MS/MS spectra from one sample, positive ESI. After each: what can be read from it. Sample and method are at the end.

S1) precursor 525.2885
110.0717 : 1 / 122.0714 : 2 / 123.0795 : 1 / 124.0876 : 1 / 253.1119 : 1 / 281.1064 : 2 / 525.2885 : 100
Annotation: Composition C22H46NaO12+; not identified further. This ion alone may not settle the call. Eluted at 6.0 min.

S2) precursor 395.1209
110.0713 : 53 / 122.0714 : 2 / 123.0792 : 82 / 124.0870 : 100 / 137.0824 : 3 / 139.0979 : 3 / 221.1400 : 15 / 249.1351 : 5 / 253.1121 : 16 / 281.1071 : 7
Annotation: Low-mass fragments fit 124.0870 C6H10N3+, 110.0713 C5H8N3+. Candidate ion formulas, none certain: C17H23N4O3S2+ (score 0.25, explains 98%). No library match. Eluted at 6.0 min.

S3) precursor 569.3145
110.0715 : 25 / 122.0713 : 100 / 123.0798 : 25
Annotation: Composition C24H50NaO13+; not identified further. This ion alone may not settle the call. Eluted at 6.0 min.

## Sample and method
Source given for the study: environmental samples
Mass spectrometer: Q Exactive
Study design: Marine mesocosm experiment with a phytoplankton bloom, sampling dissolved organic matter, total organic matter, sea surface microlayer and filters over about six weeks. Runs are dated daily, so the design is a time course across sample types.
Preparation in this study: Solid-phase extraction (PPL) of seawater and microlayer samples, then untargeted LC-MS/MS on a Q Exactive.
Extract: solid-phase extraction (PPL)
Setting: seaspray mesocosm
Material: total organic matter
Title: Environmental MEtabolomics from SEASCAPE Ocean Seaspray Mesocosm Experiment 2019
